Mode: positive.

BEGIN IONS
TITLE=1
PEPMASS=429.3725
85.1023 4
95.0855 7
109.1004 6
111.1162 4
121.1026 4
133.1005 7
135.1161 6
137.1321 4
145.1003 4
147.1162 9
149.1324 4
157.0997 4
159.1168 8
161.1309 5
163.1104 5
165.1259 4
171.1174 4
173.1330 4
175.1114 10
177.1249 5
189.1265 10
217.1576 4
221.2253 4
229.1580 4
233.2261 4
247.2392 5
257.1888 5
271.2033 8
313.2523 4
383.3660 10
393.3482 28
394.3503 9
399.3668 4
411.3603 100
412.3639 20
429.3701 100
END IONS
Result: C29H49O2+; most likely C29H48O2 as [M+H]+. No structure assigned. RT 873 s.
Peak assignments: 429.3701: precursor; 411.3603: C29H47O+ (H2O lost); 393.3482: C29H45+ (2 H2O lost); 383.3660: C28H47+ (CH2O2 lost); 271.2033: C19H27O+; 257.1888: C18H25O+; 233.2261: C17H29+; 189.1265: C13H17O+; 175.1114: C12H15O+; 165.1259: C11H17O+; 163.1104: C11H15O+; 159.1168: C12H15+; 147.1162: C11H15+; 137.1321: C10H17+; 135.1161: C10H15+; 111.1162: C8H15+; 109.1004: C8H13+; 95.0855: C7H11+
Candidates for C29H48O2 [M+H]+, with the chance of each: CCC(CCC(C)C1CCC2C3C(=O)C=C4CC(O)CCC4(C)C3CCC12C)C(C)C 0.11; CCC(CCC(C)C1CCC2C3C(C=O)=C4CC(O)CCC4(C)C3CCC12C)C(C)C 0.08; Stigmastane-3,6-dione, CCC(CCC(C)C1CCC2C3CC(=O)C4CC(=O)CCC4(C)C3CCC12C)C(C)C 0.04; other 0.77

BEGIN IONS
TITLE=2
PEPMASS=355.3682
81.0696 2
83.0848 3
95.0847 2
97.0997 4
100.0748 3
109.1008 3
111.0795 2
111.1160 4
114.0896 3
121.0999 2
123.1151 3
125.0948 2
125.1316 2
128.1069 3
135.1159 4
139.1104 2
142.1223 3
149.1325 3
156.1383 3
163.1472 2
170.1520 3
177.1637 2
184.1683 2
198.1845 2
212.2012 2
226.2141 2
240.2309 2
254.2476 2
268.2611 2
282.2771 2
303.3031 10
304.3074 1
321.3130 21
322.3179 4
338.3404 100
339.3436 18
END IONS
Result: Tentative composition C22H47N2O+. RT 850 s.
Peak assignments: 338.3404: C22H44NO+ (NH3 lost); 111.1160: C8H15+; 97.0997: C7H13+

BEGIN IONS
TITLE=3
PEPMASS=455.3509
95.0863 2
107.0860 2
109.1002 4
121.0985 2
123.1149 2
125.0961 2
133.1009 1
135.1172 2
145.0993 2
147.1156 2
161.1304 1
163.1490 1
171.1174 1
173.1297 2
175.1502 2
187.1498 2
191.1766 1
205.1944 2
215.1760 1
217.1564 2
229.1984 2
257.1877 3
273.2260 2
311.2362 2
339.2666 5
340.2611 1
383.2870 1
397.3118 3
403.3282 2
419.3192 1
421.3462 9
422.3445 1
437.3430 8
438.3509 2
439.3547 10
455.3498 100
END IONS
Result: Composition C30H47O3+; not identified further. RT 856 s.

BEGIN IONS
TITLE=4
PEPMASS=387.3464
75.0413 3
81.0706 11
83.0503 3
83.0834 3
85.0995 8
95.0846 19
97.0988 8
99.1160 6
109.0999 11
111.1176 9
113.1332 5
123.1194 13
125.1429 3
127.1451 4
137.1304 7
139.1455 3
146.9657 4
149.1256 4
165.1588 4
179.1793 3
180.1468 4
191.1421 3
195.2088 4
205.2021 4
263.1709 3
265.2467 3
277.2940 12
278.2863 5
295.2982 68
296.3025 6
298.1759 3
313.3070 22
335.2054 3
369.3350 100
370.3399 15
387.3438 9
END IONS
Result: Tentative composition C23H47O4+. This scan alone may not settle the call. RT 847 s.
Peak assignments: 387.3438: precursor; 369.3350: C23H45O3+ (H2O lost); 313.3070: C20H41O2+ (C3H6O2 lost); 295.2982: C20H39O+ (C3H8O3 lost); 109.0999: C8H13+; 99.1160: C7H15+; 95.0846: C7H11+

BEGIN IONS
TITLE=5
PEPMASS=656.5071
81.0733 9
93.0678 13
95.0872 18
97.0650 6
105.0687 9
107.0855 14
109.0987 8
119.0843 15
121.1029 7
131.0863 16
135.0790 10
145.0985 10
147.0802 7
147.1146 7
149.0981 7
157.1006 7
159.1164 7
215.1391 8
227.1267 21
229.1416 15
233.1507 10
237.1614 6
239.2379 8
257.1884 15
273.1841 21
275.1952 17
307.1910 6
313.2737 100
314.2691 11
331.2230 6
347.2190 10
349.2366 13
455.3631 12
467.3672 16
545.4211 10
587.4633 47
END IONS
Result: Tentative composition C37H70NO8+. RT 853 s.
Peak assignments: 349.2366: C21H33O4+; 347.2190: C21H31O4+; 313.2737: C22H35N+•; 273.1841: C18H25O2+; 257.1884: C18H25O+; 237.1614: C18H21+; 229.1416: C12H21O4+; 227.1267: C12H19O4+; 159.1164: C12H15+; 157.1006: C12H13+; 147.0802: C10H11O+; 135.0790: C9H11O+; 119.0843: C9H11+; 107.0855: C8H11+; 105.0687: C8H9+; 97.0650: C6H9O+

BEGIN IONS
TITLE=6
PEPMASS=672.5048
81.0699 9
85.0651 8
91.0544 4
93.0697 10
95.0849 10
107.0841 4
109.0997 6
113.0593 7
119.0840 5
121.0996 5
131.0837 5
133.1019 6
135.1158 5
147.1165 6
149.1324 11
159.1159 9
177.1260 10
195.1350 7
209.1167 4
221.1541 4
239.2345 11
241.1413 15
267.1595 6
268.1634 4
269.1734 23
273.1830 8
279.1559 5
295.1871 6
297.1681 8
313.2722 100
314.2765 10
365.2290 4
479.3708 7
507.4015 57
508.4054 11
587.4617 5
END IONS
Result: Low-mass fragments fit 159.1159 C12H15+, 149.1324 C11H17+, 147.1165 C11H15+, 113.0593 C6H9O2+, 95.0849 C7H11+, 93.0697 C7H9+, 81.0699 C6H9+. No confident formula. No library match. RT 867 s.

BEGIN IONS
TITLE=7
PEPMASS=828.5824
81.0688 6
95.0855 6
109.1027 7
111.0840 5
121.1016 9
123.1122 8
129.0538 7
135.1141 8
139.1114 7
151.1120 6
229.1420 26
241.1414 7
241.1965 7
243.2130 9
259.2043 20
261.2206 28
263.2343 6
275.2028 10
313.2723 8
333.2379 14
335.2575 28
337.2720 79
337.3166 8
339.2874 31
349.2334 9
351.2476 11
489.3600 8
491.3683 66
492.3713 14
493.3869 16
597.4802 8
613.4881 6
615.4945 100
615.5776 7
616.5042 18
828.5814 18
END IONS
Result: Low-mass fragments fit 139.1114 C9H15O+, 129.0538 C6H9O3+, 95.0855 C7H11+, 81.0688 C6H9+. No confident formula. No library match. RT 854 s.

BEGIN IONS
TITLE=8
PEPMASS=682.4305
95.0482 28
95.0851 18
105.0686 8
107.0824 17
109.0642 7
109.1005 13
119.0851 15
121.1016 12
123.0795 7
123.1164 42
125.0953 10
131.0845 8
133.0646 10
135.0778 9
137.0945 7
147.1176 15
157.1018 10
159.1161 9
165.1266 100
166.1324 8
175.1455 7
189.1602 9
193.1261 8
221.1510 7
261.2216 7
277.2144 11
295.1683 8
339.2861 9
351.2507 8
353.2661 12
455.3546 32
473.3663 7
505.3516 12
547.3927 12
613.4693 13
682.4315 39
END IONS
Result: Tentative composition C40H60NO8+. RT 861 s.
Peak assignments: 682.4315: precursor; 353.2661: C21H37O4+; 351.2507: C21H35O4+; 339.2861: C21H39O3+; 295.1683: C20H23O2+; 277.2144: C18H29O2+; 165.1266: C11H17O+; 159.1161: C12H15+; 137.0945: C9H13O+; 133.0646: C9H9O+; 131.0845: C10H11+; 125.0953: C8H13O+; 123.1164: C9H15+; 123.0795: C8H11O+; 119.0851: C9H11+; 109.1005: C8H13+; 109.0642: C7H9O+; 105.0686: C8H9+; 95.0851: C7H11+; 95.0482: C6H7O+
Candidates for C40H56O8 [M+NH4]+, with the chance of each: Bisandrographolide A, C=C1CCC2C(C)(CO)C(O)CCC2(C)C1C=CC1=CC(C(CC2C(=C)CCC3C(C)(CO)C(O)CCC23C)C2=CCOC2=O)OC1=O 0.19; other 0.81

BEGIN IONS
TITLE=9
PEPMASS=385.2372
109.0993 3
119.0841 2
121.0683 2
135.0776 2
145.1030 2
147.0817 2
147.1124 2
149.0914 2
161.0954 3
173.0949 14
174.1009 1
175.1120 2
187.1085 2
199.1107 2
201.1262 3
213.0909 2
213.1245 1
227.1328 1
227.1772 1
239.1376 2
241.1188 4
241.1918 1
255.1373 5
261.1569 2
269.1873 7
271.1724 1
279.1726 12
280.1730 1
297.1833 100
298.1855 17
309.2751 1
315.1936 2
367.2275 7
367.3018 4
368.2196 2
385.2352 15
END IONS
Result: C24H33O4+; most likely C24H32O4 as [M+H]+. No structure assigned. Class: Prenol lipids. RT 860 s.
Peak assignments: 385.2352: precursor; 297.1833: C20H25O2+ (C4H8O2 lost); 279.1726: C20H23O+; 269.1873: C19H25O+; 255.1373: C17H19O2+; 173.0949: C12H13O+

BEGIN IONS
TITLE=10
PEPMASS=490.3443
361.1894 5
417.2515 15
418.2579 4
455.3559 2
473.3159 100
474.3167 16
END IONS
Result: Neutral losses: NH3 to 473.3159. Formula candidates: C30H49ClNO2+ 0.08. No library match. RT 874 s.

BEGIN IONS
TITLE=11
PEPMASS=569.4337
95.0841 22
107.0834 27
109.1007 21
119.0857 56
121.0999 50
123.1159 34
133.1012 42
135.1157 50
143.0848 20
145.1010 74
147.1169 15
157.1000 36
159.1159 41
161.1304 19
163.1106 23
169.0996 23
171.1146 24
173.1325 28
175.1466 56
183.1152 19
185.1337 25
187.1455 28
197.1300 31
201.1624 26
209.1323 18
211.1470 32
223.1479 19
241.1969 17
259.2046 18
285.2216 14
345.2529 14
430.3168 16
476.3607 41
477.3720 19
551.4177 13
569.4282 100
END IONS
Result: Low-mass fragments fit 169.0996 C13H13+, 159.1159 C12H15+, 157.1000 C12H13+, 145.1010 C11H13+, 143.0848 C11H11+, 135.1157 C10H15+, 123.1159 C9H15+, 109.1007 C8H13+. No confident formula. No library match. RT 882 s.

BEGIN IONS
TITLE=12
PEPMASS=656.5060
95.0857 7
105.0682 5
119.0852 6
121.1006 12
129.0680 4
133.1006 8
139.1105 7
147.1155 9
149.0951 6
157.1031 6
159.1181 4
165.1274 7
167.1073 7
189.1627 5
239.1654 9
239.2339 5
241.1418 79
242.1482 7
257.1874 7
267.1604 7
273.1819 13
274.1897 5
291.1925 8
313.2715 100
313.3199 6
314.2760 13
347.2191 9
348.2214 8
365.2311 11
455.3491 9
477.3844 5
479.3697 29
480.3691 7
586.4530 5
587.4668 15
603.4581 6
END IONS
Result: Low-mass fragments fit 149.0951 C10H13O+, 147.1155 C11H15+, 119.0852 C9H11+, 95.0857 C7H11+. No confident formula. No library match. RT 870 s.

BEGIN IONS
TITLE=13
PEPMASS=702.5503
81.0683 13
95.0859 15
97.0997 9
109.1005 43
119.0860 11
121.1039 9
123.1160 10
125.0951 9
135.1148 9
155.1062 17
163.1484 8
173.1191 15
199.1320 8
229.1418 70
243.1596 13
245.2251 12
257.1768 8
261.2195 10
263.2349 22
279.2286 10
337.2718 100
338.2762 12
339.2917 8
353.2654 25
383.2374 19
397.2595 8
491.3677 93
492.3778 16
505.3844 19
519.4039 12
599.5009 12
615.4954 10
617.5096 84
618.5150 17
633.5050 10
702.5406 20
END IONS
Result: Tentative composition C39H76NO9+. RT 876 s.
Peak assignments: 702.5406: precursor; 353.2654: C21H37O4+; 337.2718: C21H37O3+; 263.2349: C18H31O+; 261.2195: C18H29O+; 245.2251: C18H29+; 243.1596: C16H21NO+•; 229.1418: C12H21O4+; 199.1320: C11H19O3+; 173.1191: C12H15N+•; 155.1062: C9H15O2+; 125.0951: C8H13O+; 123.1160: C9H15+; 109.1005: C8H13+; 97.0997: C7H13+; 95.0859: C7H11+

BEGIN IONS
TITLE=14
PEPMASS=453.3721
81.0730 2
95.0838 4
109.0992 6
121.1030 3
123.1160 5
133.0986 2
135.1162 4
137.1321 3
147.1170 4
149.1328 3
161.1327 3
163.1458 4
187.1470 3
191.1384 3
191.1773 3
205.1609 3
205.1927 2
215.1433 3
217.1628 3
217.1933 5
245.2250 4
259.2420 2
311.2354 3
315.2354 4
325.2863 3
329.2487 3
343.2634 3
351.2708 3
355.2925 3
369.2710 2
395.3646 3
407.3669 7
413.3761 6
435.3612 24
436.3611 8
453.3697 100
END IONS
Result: Composition C31H49O2+; not identified further. This scan alone may not settle the call. RT 880 s.
Peak assignments: 453.3697: precursor; 435.3612: C31H47O+ (H2O lost); 407.3669: C30H47+ (CH2O2 lost); 395.3646: C29H47+ (C2H2O2 lost); 325.2863: C24H37+; 311.2354: C22H31O+; 245.2250: C18H29+; 217.1933: C16H25+; 187.1470: C14H19+; 147.1170: C11H15+; 137.1321: C10H17+; 135.1162: C10H15+; 123.1160: C9H15+

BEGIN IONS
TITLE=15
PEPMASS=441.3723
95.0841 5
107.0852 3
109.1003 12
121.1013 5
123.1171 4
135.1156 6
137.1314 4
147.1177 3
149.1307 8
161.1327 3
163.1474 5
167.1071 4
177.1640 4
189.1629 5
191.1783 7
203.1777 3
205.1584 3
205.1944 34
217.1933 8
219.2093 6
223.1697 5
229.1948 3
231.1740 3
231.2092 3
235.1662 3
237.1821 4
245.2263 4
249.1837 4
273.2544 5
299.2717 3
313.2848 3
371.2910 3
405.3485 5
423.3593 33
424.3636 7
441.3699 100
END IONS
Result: C30H49O2+; most likely C30H48O2 as [M+H]+. No structure assigned. RT 848 s.
Peak assignments: 441.3699: precursor; 423.3593: C30H47O+ (H2O lost); 405.3485: C30H45+ (2 H2O lost); 371.2910: C25H39O2+ (C5H10 lost); 299.2717: C22H35+; 249.1837: C16H25O2+; 231.2092: C17H27+; 231.1740: C16H23O+; 229.1948: C17H25+; 219.2093: C16H27+; 217.1933: C16H25+; 205.1944: C15H25+; 205.1584: C14H21O+; 203.1777: C15H23+; 191.1783: C14H23+; 189.1629: C14H21+; 163.1474: C12H19+; 149.1307: C11H17+; 137.1314: C10H17+; 135.1156: C10H15+; 123.1171: C9H15+; 109.1003: C8H13+; 107.0852: C8H11+; 95.0841: C7H11+

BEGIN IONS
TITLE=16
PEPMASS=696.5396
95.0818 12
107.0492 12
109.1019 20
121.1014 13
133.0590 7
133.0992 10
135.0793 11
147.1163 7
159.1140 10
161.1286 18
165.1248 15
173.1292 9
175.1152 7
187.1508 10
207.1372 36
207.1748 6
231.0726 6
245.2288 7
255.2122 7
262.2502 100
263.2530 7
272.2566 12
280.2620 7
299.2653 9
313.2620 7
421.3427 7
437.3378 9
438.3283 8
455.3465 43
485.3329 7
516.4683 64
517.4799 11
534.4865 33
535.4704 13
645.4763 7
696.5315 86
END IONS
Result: Neutral losses: C6H10O5 to 534.4865. Low-mass fragments fit 147.1163 C11H15+, 107.0492 C7H7O+. No confident formula. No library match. RT 878 s.

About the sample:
Source: Euphorbia amygdaloides
Mass spectrometer: Maxis II q-TOF
Preparation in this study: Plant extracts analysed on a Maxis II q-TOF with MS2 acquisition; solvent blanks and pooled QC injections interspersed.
Project: Various plant parts
